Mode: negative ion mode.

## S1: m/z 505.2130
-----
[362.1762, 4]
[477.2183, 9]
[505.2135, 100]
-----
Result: Ion formula probably C32H29N2O4-. Estimated probability 0.83.
Peak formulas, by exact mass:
  505.2135: precursor
  477.2183: C31H29N2O3-
  362.1762: C23H24NO3-
Candidates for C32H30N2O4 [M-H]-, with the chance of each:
  Demethylasterriquinone B1, C=CC(C)(C)c1[nH]c2ccccc2c1C1=C(O)C(=O)C(c2c[nH]c3c(CC=C(C)C)cccc23)=C(O)C1=O: 16%
  Cochliodinol, CC(C)=CCc1ccc2[nH]cc(C3=C(O)C(=O)C(c4c[nH]c5ccc(CC=C(C)C)cc45)=C(O)C3=O)c2c1: 10%
  none of these: 74%

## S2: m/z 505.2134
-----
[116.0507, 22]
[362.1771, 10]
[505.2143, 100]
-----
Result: Ion formula probably C32H29N2O4-. A better scan would help confirm this. Estimated probability 0.81.
Peak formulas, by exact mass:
  505.2143: precursor
  362.1771: C23H24NO3-
  116.0507: C8H6N-
Candidates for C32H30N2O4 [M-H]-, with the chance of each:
  Demethylasterriquinone B1, C=CC(C)(C)c1[nH]c2ccccc2c1C1=C(O)C(=O)C(c2c[nH]c3c(CC=C(C)C)cccc23)=C(O)C1=O: 11%
  Cochliodinol, CC(C)=CCc1ccc2[nH]cc(C3=C(O)C(=O)C(c4c[nH]c5ccc(CC=C(C)C)cc45)=C(O)C3=O)c2c1: 7%
  none of these: 82%

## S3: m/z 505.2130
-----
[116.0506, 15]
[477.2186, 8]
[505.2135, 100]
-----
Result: Ion C32H29N2O4-, likely [M-H]- of C32H30N2O4; structure open. Class: Prenol lipids. Estimated probability 0.87.
Peak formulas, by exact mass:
  505.2135: precursor
  477.2186: C31H29N2O3-
  116.0506: C8H6N-

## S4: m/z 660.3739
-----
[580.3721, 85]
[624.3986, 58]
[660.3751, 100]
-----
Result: Ion C31H55ClN5O8-, likely [M+Cl]- of C31H55N5O8; structure open. Class: Peptidomimetics. Estimated probability 0.98.
Peak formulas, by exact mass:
  660.3751: precursor
  624.3986: C31H54N5O8-

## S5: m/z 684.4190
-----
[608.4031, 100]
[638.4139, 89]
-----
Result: Ion formula C33H58N5O10-; adduct and structure open. Estimated probability 1.00.
Peak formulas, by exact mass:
  638.4139: C32H56N5O8-
  608.4031: C31H54N5O7-

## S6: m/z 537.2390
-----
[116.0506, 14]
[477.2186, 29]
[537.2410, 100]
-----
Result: Ion formula probably C33H33N2O5-. Estimated probability 0.52.
Peak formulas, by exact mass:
  537.2410: precursor
  477.2186: C31H29N2O3-
  116.0506: C8H6N-

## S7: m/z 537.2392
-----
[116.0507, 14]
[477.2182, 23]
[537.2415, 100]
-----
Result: Ion formula probably C33H33N2O5-. Estimated probability 0.52.
Peak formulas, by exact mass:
  537.2415: precursor
  477.2182: C31H29N2O3-
  116.0507: C8H6N-

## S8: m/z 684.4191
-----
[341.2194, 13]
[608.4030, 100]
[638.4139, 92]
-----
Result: Ion formula C33H58N5O10-; adduct and structure open. Estimated probability 1.00.
Peak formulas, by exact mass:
  638.4139: C32H56N5O8-
  608.4030: C31H54N5O7-
  341.2194: C16H29N4O4-

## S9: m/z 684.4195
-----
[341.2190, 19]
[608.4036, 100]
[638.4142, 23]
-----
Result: Ion formula C33H58N5O10-; adduct and structure open. Estimated probability 1.00.
Peak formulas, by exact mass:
  638.4142: C32H56N5O8-
  608.4036: C31H54N5O7-

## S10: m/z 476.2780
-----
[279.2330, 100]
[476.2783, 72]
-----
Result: Ion C23H43NO7P-, likely [M-H]- of C23H44NO7P; structure open. Class: Glycerophospholipids. Estimated probability 1.00.
Peak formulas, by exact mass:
  476.2783: precursor
  279.2330: C18H31O2-

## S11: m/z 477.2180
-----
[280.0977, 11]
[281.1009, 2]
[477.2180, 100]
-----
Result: Ion formula probably C31H29N2O3-. Estimated probability 0.57.
Peak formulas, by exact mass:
  477.2180: precursor
  280.0977: C17H14NO3-

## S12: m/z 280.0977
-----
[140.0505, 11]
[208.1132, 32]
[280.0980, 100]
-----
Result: Ion C17H14NO3-, likely [M-H]- of C17H15NO3; structure open. Estimated probability 0.96.
Peak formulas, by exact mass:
  280.0980: precursor
  208.1132: C15H14N-
  140.0505: C10H6N-
Candidates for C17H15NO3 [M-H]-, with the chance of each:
  CC(C)=C1C(=O)OC(=O)C1=Cc1cn(C)c2ccccc12: 8%
  3-(1,2-dimethylindol-3-yl)-4-prop-1-enylfuran-2,5-dione, CC=CC1=C(c2c(C)n(C)c3ccccc23)C(=O)OC1=O: 5%
  none of these: 87%

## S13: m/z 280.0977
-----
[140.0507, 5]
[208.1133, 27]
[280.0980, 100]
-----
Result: Ion C17H14NO3-, likely [M-H]- of C17H15NO3; structure open. Estimated probability 0.96.
Peak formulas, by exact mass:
  280.0980: precursor
  208.1133: C15H14N-
  140.0507: C10H6N-
Candidates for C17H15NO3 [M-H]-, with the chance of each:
  CC(C)=C1C(=O)OC(=O)C1=Cc1cn(C)c2ccccc12: 8%
  3-(1,2-dimethylindol-3-yl)-4-prop-1-enylfuran-2,5-dione, CC=CC1=C(c2c(C)n(C)c3ccccc23)C(=O)OC1=O: 5%
  none of these: 87%

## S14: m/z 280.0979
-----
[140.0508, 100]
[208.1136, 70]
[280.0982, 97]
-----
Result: Ion C17H14NO3-, likely [M-H]- of C17H15NO3; structure open. Estimated probability 0.96.
Peak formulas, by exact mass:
  280.0982: precursor
  208.1136: C15H14N-
  140.0508: C10H6N-
Candidates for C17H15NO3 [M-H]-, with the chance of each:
  CC(C)=C1C(=O)OC(=O)C1=Cc1cn(C)c2ccccc12: 8%
  3-(1,2-dimethylindol-3-yl)-4-prop-1-enylfuran-2,5-dione, CC=CC1=C(c2c(C)n(C)c3ccccc23)C(=O)OC1=O: 5%
  none of these: 87%

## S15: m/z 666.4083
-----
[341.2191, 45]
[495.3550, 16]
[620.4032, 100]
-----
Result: Ion formula C33H56N5O9-; adduct and structure open. Class: Peptidomimetics. Estimated probability 0.97.
Peak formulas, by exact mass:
  620.4032: C32H54N5O7-

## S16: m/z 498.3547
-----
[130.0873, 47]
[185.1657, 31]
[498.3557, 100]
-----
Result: Ion formula probably C26H48N3O6-. Estimated probability 0.54.
Peak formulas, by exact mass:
  498.3557: precursor
  185.1657: C10H21N2O-
  130.0873: C6H12NO2-

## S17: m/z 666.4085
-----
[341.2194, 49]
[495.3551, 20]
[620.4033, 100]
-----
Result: Ion formula C33H56N5O9-; adduct and structure open. Class: Peptidomimetics. Estimated probability 0.97.
Peak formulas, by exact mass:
  620.4033: C32H54N5O7-
  341.2194: C16H29N4O4-

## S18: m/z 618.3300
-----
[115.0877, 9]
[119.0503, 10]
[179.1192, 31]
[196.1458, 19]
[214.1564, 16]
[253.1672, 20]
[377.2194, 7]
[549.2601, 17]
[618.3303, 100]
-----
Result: Ion C34H44N5O6-, likely [M-H]- of C34H45N5O6; structure open. Estimated probability 0.71.
Peak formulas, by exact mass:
  618.3303: precursor
  549.2601: C29H35N5O6-•
  377.2194: C19H29N4O4-
  253.1672: C12H21N4O2-
  214.1564: C10H20N3O2-
  196.1458: C10H18N3O-
  179.1192: C10H15N2O-
  119.0503: C8H7O-
  115.0877: C5H11N2O-

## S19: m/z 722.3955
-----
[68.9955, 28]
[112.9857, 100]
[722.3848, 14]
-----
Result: Ion C33H55F3N5O9-, likely [M+CF3COO]- of C31H55N5O7; structure open. This ion alone may not settle the call. Estimated probability 0.89.
Peak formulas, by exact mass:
  112.9857: C2F3O2-
  68.9955: CF3-

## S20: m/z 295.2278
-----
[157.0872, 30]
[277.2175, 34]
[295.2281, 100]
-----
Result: A weak lead: FA 18:2;O, C18H32O3, [M-H]-. Estimated probability 0.56.
Peak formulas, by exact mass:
  295.2281: precursor
  277.2175: C18H29O2-
  157.0872: C8H13O3-

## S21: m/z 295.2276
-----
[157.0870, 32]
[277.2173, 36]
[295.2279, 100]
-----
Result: A weak lead: FA 18:2;O, C18H32O3, [M-H]-. Estimated probability 0.56.
Peak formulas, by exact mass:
  295.2279: precursor
  277.2173: C18H29O2-
  157.0870: C8H13O3-

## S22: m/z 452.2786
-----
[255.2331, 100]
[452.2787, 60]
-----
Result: A weak lead: LPE 16:0, C21H44NO7P, [M-H]-. A better scan would help confirm this. Estimated probability 0.62.
Peak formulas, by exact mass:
  452.2787: precursor
  255.2331: C16H31O2-

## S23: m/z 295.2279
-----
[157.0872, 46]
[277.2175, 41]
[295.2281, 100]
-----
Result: A weak lead: FA 18:2;O, C18H32O3, [M-H]-. Estimated probability 0.56.
Peak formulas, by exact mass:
  295.2281: precursor
  277.2175: C18H29O2-
  157.0872: C8H13O3-

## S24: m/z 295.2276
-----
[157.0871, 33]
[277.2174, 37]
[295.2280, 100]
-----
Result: A weak lead: FA 18:2;O, C18H32O3, [M-H]-. Estimated probability 0.56.
Peak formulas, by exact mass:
  295.2280: precursor
  277.2174: C18H29O2-
  157.0871: C8H13O3-

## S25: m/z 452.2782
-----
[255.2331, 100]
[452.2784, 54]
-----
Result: A weak lead: LPE 16:0, C21H44NO7P, [M-H]-. Estimated probability 0.65.
Peak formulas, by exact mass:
  452.2784: precursor
  255.2331: C16H31O2-

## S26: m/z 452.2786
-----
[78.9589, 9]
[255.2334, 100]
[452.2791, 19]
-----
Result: A weak lead: LPE 16:0, C21H44NO7P, [M-H]-. Estimated probability 0.67.
Peak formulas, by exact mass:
  452.2791: precursor
  255.2334: C16H31O2-
  78.9589: O3P-

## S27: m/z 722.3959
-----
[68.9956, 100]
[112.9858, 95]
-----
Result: Ion C33H55F3N5O9-, likely [M+CF3COO]- of C31H55N5O7; structure open. This ion alone may not settle the call. Estimated probability 0.89.
Peak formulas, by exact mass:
  112.9858: C2F3O2-
  68.9956: CF3-

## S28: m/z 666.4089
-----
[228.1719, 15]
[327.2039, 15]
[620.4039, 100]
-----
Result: Ion formula C33H56N5O9-; adduct and structure open. Class: Peptidomimetics. Estimated probability 0.99.
Peak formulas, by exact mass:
  620.4039: C32H54N5O7-
  327.2039: C15H27N4O4-
  228.1719: C11H22N3O2-

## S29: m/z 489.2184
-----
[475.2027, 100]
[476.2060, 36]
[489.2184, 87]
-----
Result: Ion formula probably C32H29N2O3-. Estimated probability 0.55.
Peak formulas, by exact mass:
  489.2184: precursor
  475.2027: C31H27N2O3-
